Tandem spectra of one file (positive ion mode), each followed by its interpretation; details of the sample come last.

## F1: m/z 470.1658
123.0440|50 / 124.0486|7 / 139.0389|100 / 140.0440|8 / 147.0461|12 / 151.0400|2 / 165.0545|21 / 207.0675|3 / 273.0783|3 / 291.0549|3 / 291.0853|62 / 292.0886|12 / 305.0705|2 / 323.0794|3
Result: Tentatively Catechin 7-O-glucopyranoside, OCC1OC(Oc2cc(O)c3c(c2)OC(c2ccc(O)c(O)c2)C(O)C3)C(O)C(O)C1O or a related isomer (C21H24O11, [M+NH4]+). (p = 0.53). Observed at 1.1 min.
Fragment ions: 123.0440 = C7H7O2+ | 139.0389 = C7H7O3+ | 165.0545 = C9H9O3+ | 291.0853 = C15H15O6+
Candidates for C21H24O11 [M+NH4]+, with the chance of each: Catechin 7-O-glucopyranoside, OCC1OC(Oc2cc(O)c3c(c2)OC(c2ccc(O)c(O)c2)C(O)C3)C(O)C(O)C1O 0.38 | Catechin 3-O-glucose, OCC1OC(OC2Cc3c(O)cc(O)cc3OC2c2ccc(O)c(O)c2)C(O)C(O)C1O 0.11 | Catechin-5-O-glucoside, OCC1OC(Oc2cc(O)cc3c2CC(O)C(c2ccc(O)c(O)c2)O3)C(O)C(O)C1O 0.10 | Catechin 3'-glucoside, OCC1OC(Oc2cc(C3Oc4cc(O)cc(O)c4CC3O)ccc2O)C(O)C(O)C1O 0.04 | Catechin 4'-O-glucopyranoside, OCC1OC(Oc2ccc(C3Oc4cc(O)cc(O)c4CC3O)cc2O)C(O)C(O)C1O 0.04 | something else 0.33

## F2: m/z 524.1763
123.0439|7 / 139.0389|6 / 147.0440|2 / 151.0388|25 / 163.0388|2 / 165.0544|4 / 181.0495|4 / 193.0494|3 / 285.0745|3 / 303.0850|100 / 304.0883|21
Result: Ion C24H30NO12+, likely [M+NH4]+ of C24H26O12; structure open. (p = 0.90). Observed at 1.1 min.
Fragment ions: 123.0439 = C7H7O2+ | 139.0389 = C7H7O3+ | 151.0388 = C8H7O3+ | 181.0495 = C9H9O4+ | 303.0850 = C16H15O6+

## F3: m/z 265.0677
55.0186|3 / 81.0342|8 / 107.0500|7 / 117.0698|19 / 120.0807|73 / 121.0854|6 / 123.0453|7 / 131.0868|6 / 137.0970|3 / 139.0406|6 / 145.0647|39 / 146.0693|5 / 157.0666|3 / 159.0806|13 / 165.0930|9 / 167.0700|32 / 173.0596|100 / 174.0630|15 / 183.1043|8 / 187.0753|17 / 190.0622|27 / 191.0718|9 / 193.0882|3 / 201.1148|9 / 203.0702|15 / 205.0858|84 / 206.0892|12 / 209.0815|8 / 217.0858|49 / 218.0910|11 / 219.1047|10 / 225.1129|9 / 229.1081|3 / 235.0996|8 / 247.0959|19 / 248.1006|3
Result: Fragments with one fitting formula: 123.0453 C7H7O2+, 107.0500 C7H7O+, 81.0342 C5H5O+. Observed at 1.1 min.

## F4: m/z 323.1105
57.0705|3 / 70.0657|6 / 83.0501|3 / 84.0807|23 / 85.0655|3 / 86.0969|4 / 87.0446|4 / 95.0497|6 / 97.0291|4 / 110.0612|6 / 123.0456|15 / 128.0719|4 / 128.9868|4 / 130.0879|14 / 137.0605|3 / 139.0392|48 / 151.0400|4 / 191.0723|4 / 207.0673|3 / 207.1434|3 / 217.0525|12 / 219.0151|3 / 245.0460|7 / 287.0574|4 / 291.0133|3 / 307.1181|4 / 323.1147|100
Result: Fragments with one fitting formula: 110.0612 C6H8NO+, 97.0291 C5H5O2+, 87.0446 C4H7O2+, 86.0969 C5H12N+, 85.0655 C5H9O+, 84.0807 C5H10N+, 83.0501 C5H7O+, 70.0657 C4H8N+, 57.0705 C4H9+. Observed at 1.1 min.

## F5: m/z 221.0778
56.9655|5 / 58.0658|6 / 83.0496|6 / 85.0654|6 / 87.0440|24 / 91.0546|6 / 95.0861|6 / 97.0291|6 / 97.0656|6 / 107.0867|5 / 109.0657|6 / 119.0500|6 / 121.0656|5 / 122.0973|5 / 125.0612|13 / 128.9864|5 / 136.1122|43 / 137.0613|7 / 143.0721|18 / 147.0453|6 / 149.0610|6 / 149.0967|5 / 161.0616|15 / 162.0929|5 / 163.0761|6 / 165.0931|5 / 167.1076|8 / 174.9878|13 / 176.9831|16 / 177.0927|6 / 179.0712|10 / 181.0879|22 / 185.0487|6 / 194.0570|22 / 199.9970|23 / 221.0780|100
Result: Tentative composition C10H14NaO4+. This scan alone may not settle the call. Much of the strong signal is not assigned to this ion. Observed at 1.1 min.

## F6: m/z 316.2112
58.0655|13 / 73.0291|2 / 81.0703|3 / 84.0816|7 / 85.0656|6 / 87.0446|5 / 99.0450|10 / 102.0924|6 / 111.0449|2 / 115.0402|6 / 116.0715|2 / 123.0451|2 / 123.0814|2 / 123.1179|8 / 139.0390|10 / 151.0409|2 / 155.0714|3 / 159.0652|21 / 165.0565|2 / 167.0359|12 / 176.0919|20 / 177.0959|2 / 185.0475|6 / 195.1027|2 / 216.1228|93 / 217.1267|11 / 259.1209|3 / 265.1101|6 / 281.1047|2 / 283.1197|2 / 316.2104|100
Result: Tentatively COC(=O)CCC(=O)OCCN1C(C)(C)CC(O)CC1(C)C (C16H29NO5, [M+H]+). (p = 0.61). Observed at 1.1 min.
Fragment ions: 58.0655 = C3H8N+ | 84.0816 = C5H10N+ | 85.0656 = C5H9O+ | 87.0446 = C4H7O2+ | 99.0450 = C5H7O2+ | 102.0924 = C5H12NO+ | 115.0402 = C5H7O3+ | 123.1179 = C9H15+ | 139.0390 = C7H7O3+ | 159.0652 = C7H11O4+ | 176.0919 = C7H14NO4+ | 216.1228 = C10H18NO4+ | 316.2104 = precursor
Candidates for C16H29NO5 [M+H]+, with the chance of each: COC(=O)CCC(=O)OCCN1C(C)(C)CC(O)CC1(C)C 0.61 | C=C(CC(=O)OC)OOCCN1C(C)(C)CC(O)CC1(C)C 0.06 | COC(=O)CCC(=O)OCCN1C(C)(C)CCC(O)C1(C)C 0.03 | something else 0.30

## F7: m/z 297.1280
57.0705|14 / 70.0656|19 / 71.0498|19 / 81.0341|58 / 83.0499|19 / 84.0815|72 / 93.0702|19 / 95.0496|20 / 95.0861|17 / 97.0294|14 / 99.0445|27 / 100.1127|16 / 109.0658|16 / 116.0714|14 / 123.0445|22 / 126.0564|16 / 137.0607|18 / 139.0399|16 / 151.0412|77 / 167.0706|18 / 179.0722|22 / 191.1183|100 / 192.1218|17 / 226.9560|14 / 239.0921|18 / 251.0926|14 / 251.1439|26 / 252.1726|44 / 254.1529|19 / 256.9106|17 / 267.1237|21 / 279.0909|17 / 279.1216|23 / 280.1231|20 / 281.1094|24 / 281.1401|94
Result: Fragments with one fitting formula: 116.0714 C5H10NO2+, 109.0658 C7H9O+, 100.1127 C6H14N+, 97.0294 C5H5O2+, 95.0861 C7H11+, 93.0702 C7H9+, 84.0815 C5H10N+, 83.0499 C5H7O+, 81.0341 C5H5O+, 71.0498 C4H7O+, 70.0656 C4H8N+, 57.0705 C4H9+. Observed at 1.1 min.

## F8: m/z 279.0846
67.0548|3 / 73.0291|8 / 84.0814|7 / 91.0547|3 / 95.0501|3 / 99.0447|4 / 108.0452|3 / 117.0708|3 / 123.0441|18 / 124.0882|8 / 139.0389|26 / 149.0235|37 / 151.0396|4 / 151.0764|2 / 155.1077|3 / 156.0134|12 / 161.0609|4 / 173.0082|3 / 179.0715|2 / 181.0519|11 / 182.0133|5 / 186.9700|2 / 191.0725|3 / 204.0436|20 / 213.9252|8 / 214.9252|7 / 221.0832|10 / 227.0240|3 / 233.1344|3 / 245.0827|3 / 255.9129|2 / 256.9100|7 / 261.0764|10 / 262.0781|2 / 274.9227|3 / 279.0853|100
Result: Fragments with one fitting formula: 155.1077 C9H15O2+, 117.0708 C9H9+, 108.0452 C6H6NO+, 99.0447 C5H7O2+, 95.0501 C6H7O+, 91.0547 C7H7+, 84.0814 C5H10N+, 73.0291 C3H5O2+, 67.0548 C5H7+. Observed at 1.1 min.

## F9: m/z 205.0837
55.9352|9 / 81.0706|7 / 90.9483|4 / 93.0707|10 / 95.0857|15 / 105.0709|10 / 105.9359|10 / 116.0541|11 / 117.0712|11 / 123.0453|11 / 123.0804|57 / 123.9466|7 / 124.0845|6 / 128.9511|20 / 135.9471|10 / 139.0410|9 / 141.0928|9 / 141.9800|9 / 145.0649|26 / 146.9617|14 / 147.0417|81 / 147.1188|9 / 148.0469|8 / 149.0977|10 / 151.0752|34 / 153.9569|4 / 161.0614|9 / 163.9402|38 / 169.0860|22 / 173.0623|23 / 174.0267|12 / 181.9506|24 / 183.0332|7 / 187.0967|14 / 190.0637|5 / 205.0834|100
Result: Tentative composition C10H14NaO3+. (p = 0.63). Observed at 1.1 min.
Fragment ions: 81.0706 = C6H9+ | 93.0707 = C7H9+ | 95.0857 = C7H11+ | 105.0709 = C8H9+ | 123.0453 = C7H7O2+ | 145.0649 = C10H9O+ | 147.0417 = C7H8NaO2+ | 151.0752 = C9H11O2+ | 169.0860 = C9H13O3+ | 205.0834 = precursor

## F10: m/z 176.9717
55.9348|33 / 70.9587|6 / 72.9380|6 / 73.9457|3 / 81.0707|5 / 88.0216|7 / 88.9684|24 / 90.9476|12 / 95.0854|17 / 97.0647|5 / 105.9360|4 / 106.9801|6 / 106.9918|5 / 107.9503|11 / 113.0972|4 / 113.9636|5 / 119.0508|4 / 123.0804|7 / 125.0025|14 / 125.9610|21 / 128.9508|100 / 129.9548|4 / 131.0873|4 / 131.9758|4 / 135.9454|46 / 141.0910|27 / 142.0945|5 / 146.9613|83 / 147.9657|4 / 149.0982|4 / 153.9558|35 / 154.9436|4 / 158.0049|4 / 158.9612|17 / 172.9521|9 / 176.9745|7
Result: Likely inorganic or metal-containing ion. (p = 0.80). Observed at 1.1 min.

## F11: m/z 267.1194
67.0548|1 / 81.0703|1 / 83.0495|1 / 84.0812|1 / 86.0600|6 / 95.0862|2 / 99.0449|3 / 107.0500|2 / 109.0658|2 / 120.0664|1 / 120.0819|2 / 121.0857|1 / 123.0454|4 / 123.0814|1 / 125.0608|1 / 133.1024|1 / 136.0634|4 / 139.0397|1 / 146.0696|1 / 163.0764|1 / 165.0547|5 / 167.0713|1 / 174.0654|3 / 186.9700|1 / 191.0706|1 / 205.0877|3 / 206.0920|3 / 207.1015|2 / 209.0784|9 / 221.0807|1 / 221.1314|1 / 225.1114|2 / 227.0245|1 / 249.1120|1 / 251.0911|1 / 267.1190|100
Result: Fragments with one fitting formula: 125.0608 C7H9O2+, 121.0857 C5H13O3+, 120.0819 C8H10N+, 109.0658 C7H9O+, 99.0449 C5H7O2+, 95.0862 C7H11+, 86.0600 C4H8NO+, 81.0703 C6H9+, 67.0548 C5H7+. Observed at 1.2 min.

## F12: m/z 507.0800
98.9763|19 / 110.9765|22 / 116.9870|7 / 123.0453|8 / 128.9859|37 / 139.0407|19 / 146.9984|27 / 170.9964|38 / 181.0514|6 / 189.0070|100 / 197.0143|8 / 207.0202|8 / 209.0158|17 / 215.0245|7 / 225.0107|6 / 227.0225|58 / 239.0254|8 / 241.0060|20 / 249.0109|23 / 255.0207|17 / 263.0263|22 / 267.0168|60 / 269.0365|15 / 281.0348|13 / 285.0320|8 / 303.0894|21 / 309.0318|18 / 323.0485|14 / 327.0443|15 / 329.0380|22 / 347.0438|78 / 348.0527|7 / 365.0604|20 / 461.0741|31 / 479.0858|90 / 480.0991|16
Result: Likely metal adduct ion. (p = 0.75). Observed at 1.2 min.

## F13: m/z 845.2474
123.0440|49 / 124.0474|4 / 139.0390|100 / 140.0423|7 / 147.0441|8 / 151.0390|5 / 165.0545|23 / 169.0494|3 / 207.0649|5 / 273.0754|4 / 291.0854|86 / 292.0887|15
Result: Tentative composition C40H45O20+. Another ion of the same compound would help confirm this. (p = 0.77). Observed at 1.2 min.
Fragment ions: 123.0440 = C7H7O2+ | 139.0390 = C7H7O3+ | 147.0441 = C9H7O2+ | 151.0390 = C8H7O3+ | 165.0545 = C9H9O3+ | 207.0649 = C11H11O4+ | 291.0854 = C15H15O6+

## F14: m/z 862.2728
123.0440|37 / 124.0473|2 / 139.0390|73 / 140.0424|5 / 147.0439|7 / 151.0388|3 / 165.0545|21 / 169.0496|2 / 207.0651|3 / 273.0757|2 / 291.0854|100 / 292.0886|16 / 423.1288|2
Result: Tentative composition C40H48NO20+. Another ion of the same compound would help confirm this. (p = 0.73). Observed at 1.2 min.
Fragment ions: 123.0440 = C7H7O2+ | 139.0390 = C7H7O3+ | 147.0439 = C9H7O2+ | 165.0545 = C9H9O3+ | 291.0854 = C15H15O6+

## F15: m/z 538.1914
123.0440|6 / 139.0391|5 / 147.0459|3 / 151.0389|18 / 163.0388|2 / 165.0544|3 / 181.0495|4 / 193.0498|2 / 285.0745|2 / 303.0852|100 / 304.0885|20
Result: Ranked ion formulas (unconfirmed): C25H32NO12+ (score 0.41, explains 93%). Observed at 1.3 min.

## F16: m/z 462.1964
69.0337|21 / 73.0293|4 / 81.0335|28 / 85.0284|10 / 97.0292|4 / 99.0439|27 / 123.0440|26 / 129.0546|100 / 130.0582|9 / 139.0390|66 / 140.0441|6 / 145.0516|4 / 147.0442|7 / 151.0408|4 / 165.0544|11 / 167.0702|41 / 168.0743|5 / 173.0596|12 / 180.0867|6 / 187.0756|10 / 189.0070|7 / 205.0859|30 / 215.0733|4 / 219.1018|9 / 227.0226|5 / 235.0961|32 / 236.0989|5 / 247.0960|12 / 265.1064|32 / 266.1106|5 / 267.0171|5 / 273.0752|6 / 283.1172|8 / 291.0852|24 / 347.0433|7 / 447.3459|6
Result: Ion C20H32NO11+, likely [M+NH4]+ of C20H28O11; structure open. (p = 0.78). Observed at 1.3 min.
Fragment ions: 69.0337 = C4H5O+ | 73.0293 = C3H5O2+ | 81.0335 = C5H5O+ | 85.0284 = C4H5O2+ | 97.0292 = C5H5O2+ | 99.0439 = C5H7O2+ | 123.0440 = C7H7O2+ | 129.0546 = C6H9O3+ | 139.0390 = C7H7O3+ | 147.0442 = C9H7O2+ | 165.0544 = C9H9O3+ | 167.0702 = C9H11O3+ | 173.0596 = C11H9O2+ | 180.0867 = C6H14NO5+ | 187.0756 = C12H11O2+ | 205.0859 = C12H13O3+ | 219.1018 = C13H15O3+ | 235.0961 = C13H15O4+ | 247.0960 = C14H15O4+ | 265.1064 = C14H17O5+ | 283.1172 = C14H19O6+

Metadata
Organism or sample type: Homo sapiens
MS platform: Q Exactive
Preparation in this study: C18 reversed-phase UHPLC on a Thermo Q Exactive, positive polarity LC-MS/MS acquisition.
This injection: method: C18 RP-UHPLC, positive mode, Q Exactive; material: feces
Study: ONR HumanStudy
Tags: Sleep
